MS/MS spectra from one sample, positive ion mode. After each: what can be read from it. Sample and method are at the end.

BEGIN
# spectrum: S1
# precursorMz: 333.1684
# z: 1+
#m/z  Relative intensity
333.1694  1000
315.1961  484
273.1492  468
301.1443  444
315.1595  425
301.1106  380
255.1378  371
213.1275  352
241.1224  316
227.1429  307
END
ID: Neutral losses: H2O to 315.1595, CH4O to 301.1443, C2H4O2 to 273.1492. Assigned ions: 301.1443 C18H21O4+, 273.1492 C17H21O3+. Composition C19H25O5+; not identified further. Retention 285 s.

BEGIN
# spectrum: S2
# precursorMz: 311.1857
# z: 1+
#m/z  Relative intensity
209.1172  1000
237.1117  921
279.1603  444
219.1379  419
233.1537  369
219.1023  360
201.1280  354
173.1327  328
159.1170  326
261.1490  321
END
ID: Neutral losses: CH4O to 279.1603. Assigned ions: 279.1603 C16H23O4+, 233.1537 C15H21O2+, 219.1379 C14H19O2+, 209.1172 C12H17O3+, 201.1280 C14H17O+, 173.1327 C13H17+. Ion C17H27O5+, likely [M+H]+ of C17H26O5; structure open. Retention 305 s.

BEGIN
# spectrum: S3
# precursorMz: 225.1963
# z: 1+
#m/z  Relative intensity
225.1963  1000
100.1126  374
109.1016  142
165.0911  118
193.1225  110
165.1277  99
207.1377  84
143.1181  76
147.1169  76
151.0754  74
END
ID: Tentatively Dicyclohexylurea, O=C(NC1CCCCC1)NC1CCCCC1 (C13H24N2O, [M+H]+). Retention 294 s.
Ranked candidates for C13H24N2O [M+H]+: Dicyclohexylurea, O=C(NC1CCCCC1)NC1CCCCC1: 0.69 | none of these: 0.31

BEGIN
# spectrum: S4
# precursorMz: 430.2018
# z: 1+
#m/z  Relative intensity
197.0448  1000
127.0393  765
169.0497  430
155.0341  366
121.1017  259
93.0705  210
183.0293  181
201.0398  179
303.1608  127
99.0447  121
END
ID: Small ions: 121.1017 C9H13+, 99.0447 C5H7O2+, 93.0705 C7H9+. Retention 297 s.

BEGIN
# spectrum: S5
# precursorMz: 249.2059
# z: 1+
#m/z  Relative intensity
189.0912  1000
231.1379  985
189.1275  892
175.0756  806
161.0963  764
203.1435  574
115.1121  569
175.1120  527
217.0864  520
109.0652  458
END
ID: Best ion formula, uncertain: C13H29O4+. A better scan would help confirm this. Some main peaks are unassigned, so the spectrum may be mixed. Retention 283 s.

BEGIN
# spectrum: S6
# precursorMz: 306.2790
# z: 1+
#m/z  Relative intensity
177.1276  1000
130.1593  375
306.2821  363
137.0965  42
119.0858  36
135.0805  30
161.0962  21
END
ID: Assigned ions: 177.1276 C12H17O+, 130.1593 C8H20N+. Ion C20H36NO+, likely [M+H]+ of C20H35NO; structure open. Class: Benzene and substituted derivatives. Retention 283 s.
Ranked candidates for C20H35NO [M+H]+: 2-tert-butyl-6-[(dibutylamino)methyl]-4-methylphenol, CCCCN(CCCC)Cc1cc(C)cc(C(C)(C)C)c1O: 0.34 | 2-tert-butyl-4-[(dibutylamino)methyl]-6-methylphenol, CCCCN(CCCC)Cc1cc(C)c(O)c(C(C)(C)C)c1: 0.04 | none of these: 0.62

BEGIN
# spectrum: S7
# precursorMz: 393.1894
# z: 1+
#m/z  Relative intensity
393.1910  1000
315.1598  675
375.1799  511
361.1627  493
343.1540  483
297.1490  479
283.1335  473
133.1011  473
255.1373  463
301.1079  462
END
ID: Neutral losses: H2O to 375.1799. Assigned ions: 375.1799 C21H27O6+, 343.1540 C20H23O5+, 315.1598 C19H23O4+, 297.1490 C19H21O3+. Ion C21H29O7+, likely [M+H]+ of C21H28O7; structure open. Retention 273 s.

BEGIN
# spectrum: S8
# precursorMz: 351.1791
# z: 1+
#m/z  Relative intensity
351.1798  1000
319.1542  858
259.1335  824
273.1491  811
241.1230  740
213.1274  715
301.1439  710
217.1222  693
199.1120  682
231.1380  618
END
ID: Neutral losses: CH4O to 319.1542. Fragments: 319.1542 C18H23O5+, 259.1335 C16H19O3+. Ion C19H27O6+, likely [M+H]+ of C19H26O6; structure open. Retention 286 s.

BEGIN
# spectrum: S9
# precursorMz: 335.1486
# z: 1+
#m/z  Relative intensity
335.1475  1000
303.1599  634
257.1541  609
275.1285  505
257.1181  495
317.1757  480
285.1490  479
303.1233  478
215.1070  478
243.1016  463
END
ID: Neutral losses: CH4O to 303.1233, C2H4O2 to 275.1285. Ion C16H24NaO6+, likely [M+Na]+ of C16H24O6; structure open. Another ion of the same compound would help confirm this. Retention 282 s.

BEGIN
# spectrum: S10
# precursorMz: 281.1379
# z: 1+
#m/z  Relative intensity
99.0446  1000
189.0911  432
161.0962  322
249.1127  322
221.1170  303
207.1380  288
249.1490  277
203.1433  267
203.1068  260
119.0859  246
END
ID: Neutral losses: CH4O to 249.1127, C2H4O2 to 221.1170, C2H2O3 to 207.1380, C6H10O5 to 119.0859. Best ion formula, uncertain: C15H21O5+. A better scan would help confirm this. Retention 284 s.

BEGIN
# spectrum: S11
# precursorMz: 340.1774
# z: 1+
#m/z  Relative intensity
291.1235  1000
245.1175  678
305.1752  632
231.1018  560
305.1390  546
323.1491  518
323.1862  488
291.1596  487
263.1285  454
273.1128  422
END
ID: Best ion formula, uncertain: C17H26NO6+. Another ion of the same compound would help confirm this. Retention 273 s.

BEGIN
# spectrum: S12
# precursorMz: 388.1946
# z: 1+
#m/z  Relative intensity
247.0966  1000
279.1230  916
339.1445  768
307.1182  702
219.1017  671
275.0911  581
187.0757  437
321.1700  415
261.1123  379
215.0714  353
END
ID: Fragment formulas: 339.1445 C17H23O7+, 307.1182 C16H19O6+, 279.1230 C15H19O5+. Ion C18H30NO8+, likely [M+NH4]+ of C18H26O8; structure open. Retention 288 s.

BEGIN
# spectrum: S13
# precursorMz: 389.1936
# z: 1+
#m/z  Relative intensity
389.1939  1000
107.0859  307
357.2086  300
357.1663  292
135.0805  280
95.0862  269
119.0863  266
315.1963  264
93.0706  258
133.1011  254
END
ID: Main product ions: 135.0805 C9H11O+, 107.0859 C8H11+. Best ion formula, uncertain: C20H30NaO6+. Retention 298 s.

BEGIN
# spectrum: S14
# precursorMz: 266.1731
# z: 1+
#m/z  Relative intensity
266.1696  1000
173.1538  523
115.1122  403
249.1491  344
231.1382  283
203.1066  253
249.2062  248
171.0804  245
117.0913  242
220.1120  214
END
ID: No annotation. Retention 282 s.

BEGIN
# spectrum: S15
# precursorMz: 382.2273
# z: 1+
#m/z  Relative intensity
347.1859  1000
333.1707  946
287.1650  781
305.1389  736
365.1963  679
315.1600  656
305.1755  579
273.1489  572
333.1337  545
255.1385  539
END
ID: Unknown. Retention 298 s.

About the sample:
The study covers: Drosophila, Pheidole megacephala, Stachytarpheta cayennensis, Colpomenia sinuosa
Instrument: Q Exactive
Sample metadata: material: seawater dissolved organic matter; method: C18 reverse phase, positive mode, Q Exactive; extract: methanol (100%); latitude and longitude as deposited: 21.64 N, 158.06 W
Project: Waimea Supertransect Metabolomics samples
